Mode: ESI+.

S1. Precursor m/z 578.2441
**major, over 20%** 177.054 [C10H9O3+]
**minor, up to 20%** 578.252,433.113,339.107 [C16H19O8+],321.097,271.059 [C15H11O5+],151.039 [C8H7O3+],97.029 [C5H5O2+]
Call: Ion C25H40NO14+, likely [M+NH4]+ of C25H36O14; structure open. This scan alone may not settle the call. (p = 0.78). Retention 4.6 min.

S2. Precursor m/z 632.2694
**major, over 20%** 632.269 [C32H42NO12+ (precursor)],382.149 [C18H24NO8+],220.096 [C12H14NO3+]
**minor, up to 20%** 544.253 [C29H38NO9+ (C3H4O3 lost)]
Call: Ion C32H42NO12+, likely [M+H]+ of C32H41NO12; structure open. This scan alone may not settle the call. (p = 0.80). Retention 4.7 min.

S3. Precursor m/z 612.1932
**major, over 20%** 450.139 [C21H24NO10+],288.086 [C15H14NO5+]
**minor, up to 20%** 612.191 [C27H34NO15+ (precursor)],304.090,303.085 [C16H15O6+],85.029 [C4H5O2+]
Call: Best ion formula, uncertain: C27H34NO15+. (p = 0.81). Retention 4.7 min.

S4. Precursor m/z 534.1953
**major, over 20%** 372.143 [C20H22NO6+],354.133 [C20H20NO5+],342.133 [C19H20NO5+],336.122 [C20H18NO4+],324.122 [C19H18NO4+],322.107 [C19H16NO4+],321.108,137.060 [C8H9O2+]
**minor, up to 20%** 339.122 [C20H19O5+],337.129,309.107,306.113,304.096,292.096 [C18H14NO3+],289.082,276.101 [C18H14NO2+],236.092 [C12H14NO4+],218.080 [C12H12NO3+],206.081 [C11H12NO3+],200.070 [C12H10NO2+],188.070 [C11H10NO2+],176.070 [C10H10NO2+],168.065 [C8H10NO3+],161.060 [C10H9O2+],134.060 [C8H8NO+],85.029 [C4H5O2+]
Call: Best ion formula, uncertain: C26H32NO11+. This scan alone may not settle the call. (p = 0.52). Retention 4.8 min.

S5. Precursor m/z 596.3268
**major, over 20%** 311.149 [C16H23O6+],293.139 [C16H21O5+],167.106 [C10H15O2+],149.096 [C10H13O+],121.101 [C9H13+],93.070 [C7H9+]
**minor, up to 20%** 596.329 [C27H50NO13+ (precursor)],283.154 [C15H23O5+],195.065 [C10H11O4+],145.049 [C6H9O4+],139.112 [C9H15O+],127.039 [C6H7O3+],119.086 [C9H11+],109.029 [C6H5O2+],107.086 [C8H11+],79.055 [C6H7+],75.045 [C3H7O2+]
Call: Best ion formula, uncertain: C27H50NO13+. Another ion of the same compound would help confirm this. (p = 0.72). Retention 4.8 min.

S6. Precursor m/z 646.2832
**major, over 20%** 646.286 [C31H45NNaO12+ (precursor)],396.165 [C19H26NO8+],234.112 [C13H16NO3+]
**minor, up to 20%** 167.107 [C10H15O2+],149.096 [C10H13O+],121.101 [C9H13+]
Call: Best ion formula, uncertain: C31H45NNaO12+. Another ion of the same compound would help confirm this. (p = 0.59). Retention 4.8 min.

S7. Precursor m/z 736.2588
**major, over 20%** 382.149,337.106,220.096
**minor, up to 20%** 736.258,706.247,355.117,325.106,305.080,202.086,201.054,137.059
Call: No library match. Tentative formulas, best first: C38H42NO14+ (93% of fragment height). Top candidate: [M+H]+ of C38H41NO14. Under C38H42NO14+: peaks explained: 706.247 C37H40NO13+, 382.149 C18H24NO8+, 355.117 C20H19O6+, 337.106 C20H17O5+, 325.106 C19H17O5+, 305.080 C19H13O4+, 220.096 C12H14NO3+, 202.086 C12H12NO2+, 201.054 C12H9O3+, 137.059 C8H9O2+. Retention 4.8 min.

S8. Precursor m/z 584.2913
**major, over 20%** 327.143,201.112 [C10H17O4+],183.101 [C10H15O3+],165.091 [C10H13O2+],155.106 [C9H15O2+]
**minor, up to 20%** 345.154 [C16H25O8+],137.096 [C9H13O+],95.086 [C7H11+]
Call: Ion C25H46NO14+, likely [M+NH4]+ of C25H42O14; structure open. This scan alone may not settle the call. (p = 0.73). Retention 5.0 min.

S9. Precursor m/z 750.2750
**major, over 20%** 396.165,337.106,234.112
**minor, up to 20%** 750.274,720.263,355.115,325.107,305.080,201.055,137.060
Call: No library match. Tentative formulas, best first: C39H44NO14+ (92% of fragment height); C37H45NNaO14+ (100% of fragment height). Under C39H44NO14+: fragments: 720.263 C38H42NO13+, 396.165 C19H26NO8+, 337.106 C20H17O5+, 325.107 C19H17O5+, 305.080 C19H13O4+, 234.112 C13H16NO3+, 201.055 C12H9O3+, 137.060 C8H9O2+. Retention 5.0 min.

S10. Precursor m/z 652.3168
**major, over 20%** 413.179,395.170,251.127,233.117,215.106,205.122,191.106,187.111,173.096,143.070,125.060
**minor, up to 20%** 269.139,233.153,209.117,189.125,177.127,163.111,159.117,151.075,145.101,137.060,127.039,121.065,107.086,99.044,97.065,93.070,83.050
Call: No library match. Tentative formulas, best first: C29H50NO15+ (96% of fragment height). Top candidate: [M+NH4]+ of C29H46O15. Under C29H50NO15+: fragment formulas: 413.179 C20H29O9+, 269.139 C14H21O5+, 251.127 C14H19O4+, 233.153 C15H21O2+, 233.117 C14H17O3+, 215.106 C14H15O2+, 209.117 C12H17O3+, 205.122 C13H17O2+, 191.106 C12H15O2+, 187.111 C13H15O+, 177.127 C12H17O+, 173.096 C12H13O+, 163.111 C11H15O+, 159.117 C12H15+, 151.075 C9H11O2+, 145.101 C11H13+, 143.070 C7H11O3+, 137.060 C8H9O2+, 127.039 C6H7O3+, 125.060 C7H9O2+, 121.065 C8H9O+, 107.086 C8H11+, 99.044 C5H7O2+, 97.065 C6H9O+, 93.070 C7H9+, 83.050 C5H7O+. Retention 5.0 min.

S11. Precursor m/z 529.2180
**major, over 20%** 529.217 [C27H33N2O9+ (precursor)],234.112 [C13H16NO3+]
**minor, up to 20%** 396.164 [C19H26NO8+],134.060 [C8H8NO+]
Call: Best ion formula, uncertain: C27H33N2O9+. (p = 0.81). Retention 5.0 min.

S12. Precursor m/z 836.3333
**major, over 20%** 355.117 [C20H19O6+],325.107 [C19H17O5+],177.054 [C10H9O3+]
**minor, up to 20%** 373.128 [C20H21O7+],337.106 [C20H17O5+],201.054 [C12H9O3+],179.070 [C10H11O3+],175.039 [C10H7O3+],145.028 [C9H5O2+]
Call: Best ion formula, uncertain: C40H54NO18+. (p = 0.51). Retention 5.0 min.

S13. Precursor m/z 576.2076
**major, over 20%** 400.160 [C18H26NO9+],328.153 [C19H22NO4+],177.054 [C10H9O3+]
**minor, up to 20%** 532.177,490.165,356.169 [C17H26NO7+],328.115 [C15H20O8+•],207.065 [C11H11O4+],152.107 [C9H14NO+],121.065 [C8H9O+]
Call: Ion C28H34NO12+, likely [M+H]+ of C28H33NO12; structure open. (p = 0.84). Retention 5.0 min.

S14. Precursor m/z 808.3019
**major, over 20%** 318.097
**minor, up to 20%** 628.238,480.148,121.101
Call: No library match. No confident formula. Mass differences fit C6H12O6 to 628.238. Fragments with one fitting formula: 121.101 C9H13+. Retention 5.1 min.

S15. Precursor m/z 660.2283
**major, over 20%** 207.065 [C11H11O4+],177.054 [C10H9O3+]
**minor, up to 20%** 369.120,292.117 [C15H18NO5+],175.039 [C10H7O3+]
Call: Ion C32H38NO14+, likely [M+H]+ of C32H37NO14; structure open. (p = 0.74). Retention 5.1 min.

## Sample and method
Organism: Citrus hystrix
Instrument: Orbitrap Fusion
Setting: botanical garden, adult live plants
Material: stem
Data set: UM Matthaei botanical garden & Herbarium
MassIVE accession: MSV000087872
